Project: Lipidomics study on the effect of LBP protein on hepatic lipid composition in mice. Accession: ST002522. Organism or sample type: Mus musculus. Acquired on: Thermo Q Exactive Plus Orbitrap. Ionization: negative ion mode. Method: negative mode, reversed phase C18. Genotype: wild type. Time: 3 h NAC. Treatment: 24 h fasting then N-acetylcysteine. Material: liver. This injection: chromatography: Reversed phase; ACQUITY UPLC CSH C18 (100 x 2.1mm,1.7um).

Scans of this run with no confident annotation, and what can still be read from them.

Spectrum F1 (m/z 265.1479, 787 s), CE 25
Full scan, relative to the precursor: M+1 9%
265.1478 [999] (C12H25O4S- (precursor))
96.9590 [64] (HO4S-)
110.9391 [17]
182.1155 [14]
-> Best ion formula, uncertain: C12H25O4S-. (p = 0.51).
Structure candidates for C12H26O4S [M-H]-, most likely first: Dodecyl sulfate, CCCCCCCCCCCCOS(=O)(=O)O, p=0.30; something else, p=0.70

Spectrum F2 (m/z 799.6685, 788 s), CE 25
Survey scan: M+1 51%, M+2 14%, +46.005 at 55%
799.6699 [999] (C46H92N2O6P- (precursor))
168.0423 [160] (C4H11NO4P-)
78.9579 [46]
199.9105 [11]
-> Likely formula C46H93N2O6P ([M-H]-, ion C46H92N2O6P-). (p = 0.84)

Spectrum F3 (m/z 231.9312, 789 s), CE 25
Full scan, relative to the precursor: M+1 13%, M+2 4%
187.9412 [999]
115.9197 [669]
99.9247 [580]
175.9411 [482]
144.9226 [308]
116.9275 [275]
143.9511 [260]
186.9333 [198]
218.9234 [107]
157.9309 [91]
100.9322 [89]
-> Reads as inorganic or metal-containing ion. (p = 0.80)

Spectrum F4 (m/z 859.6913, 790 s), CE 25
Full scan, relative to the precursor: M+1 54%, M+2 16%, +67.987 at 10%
799.6698 [999] (C46H92N2O6P- (loss of C2H4O2))
168.0423 [82] (C4H11NO4P-)
-> Likely formula C47H95N2O6P ([M+HCOO]-, ion C48H96N2O8P-). (p = 0.90)

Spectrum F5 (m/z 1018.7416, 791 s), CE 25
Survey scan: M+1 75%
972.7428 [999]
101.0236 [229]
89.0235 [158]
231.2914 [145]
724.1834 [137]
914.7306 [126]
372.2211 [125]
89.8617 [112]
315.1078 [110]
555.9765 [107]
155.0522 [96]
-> Best ion formula, uncertain: C55H104NO15-.

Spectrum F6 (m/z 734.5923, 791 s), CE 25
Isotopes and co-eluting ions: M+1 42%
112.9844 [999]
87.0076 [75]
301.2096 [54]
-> Best ion formula, uncertain: C42H81NNaO7-. Another ion of the same compound would help confirm this.

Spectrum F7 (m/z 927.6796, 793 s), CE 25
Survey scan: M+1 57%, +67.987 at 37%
112.9846 [999] (C2H2NaO4-)
799.6709 [216] (C46H92N2O6P-)
-> Best ion formula, uncertain: C49H97N2NaO10P-. Another ion of the same compound would help confirm this. (p = 0.87)

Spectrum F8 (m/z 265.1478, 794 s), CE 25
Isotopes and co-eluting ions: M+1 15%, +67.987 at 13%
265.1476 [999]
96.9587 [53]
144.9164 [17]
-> Best ion formula, uncertain: C12H25O4S-. This scan alone may not settle the call.

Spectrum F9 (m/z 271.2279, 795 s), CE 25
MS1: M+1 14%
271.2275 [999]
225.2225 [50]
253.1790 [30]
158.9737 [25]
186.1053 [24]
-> Ion formula C16H31O3-; adduct and structure open.

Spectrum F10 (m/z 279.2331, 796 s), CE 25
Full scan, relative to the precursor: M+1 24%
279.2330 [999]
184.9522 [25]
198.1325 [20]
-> Ion formula C18H31O2-; adduct and structure open. Possibly formed in the source.

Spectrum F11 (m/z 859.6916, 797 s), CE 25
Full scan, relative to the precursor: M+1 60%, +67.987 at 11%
799.6699 [999] (C46H92N2O6P- (loss of C2H4O2))
168.0423 [91] (C4H11NO4P-)
-> Likely formula C47H95N2O6P ([M+HCOO]-, ion C48H96N2O8P-). (p = 0.90)

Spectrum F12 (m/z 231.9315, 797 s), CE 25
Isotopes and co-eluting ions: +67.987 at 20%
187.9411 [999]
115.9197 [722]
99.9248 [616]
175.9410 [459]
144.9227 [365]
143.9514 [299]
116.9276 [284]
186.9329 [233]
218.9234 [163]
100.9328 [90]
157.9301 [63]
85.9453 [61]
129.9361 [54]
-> Reads as inorganic or metal-containing ion. (p = 0.80)

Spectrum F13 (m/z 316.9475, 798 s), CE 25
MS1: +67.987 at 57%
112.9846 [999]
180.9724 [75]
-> Reads as inorganic or metal-containing ion. (p = 0.80)

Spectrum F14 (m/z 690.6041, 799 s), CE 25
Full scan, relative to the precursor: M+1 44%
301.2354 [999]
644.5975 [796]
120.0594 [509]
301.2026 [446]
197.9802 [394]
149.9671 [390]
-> Ion formula C43H80NO5-; adduct and structure open. This scan alone may not settle the call. Much of the strong signal is not assigned to this ion.

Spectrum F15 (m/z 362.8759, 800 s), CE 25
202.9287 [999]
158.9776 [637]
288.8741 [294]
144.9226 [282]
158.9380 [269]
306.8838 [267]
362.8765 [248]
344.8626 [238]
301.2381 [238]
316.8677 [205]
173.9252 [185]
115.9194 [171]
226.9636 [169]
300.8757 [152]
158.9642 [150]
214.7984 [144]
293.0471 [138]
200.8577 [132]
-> Reads as inorganic or metal-containing ion. (p = 0.80)
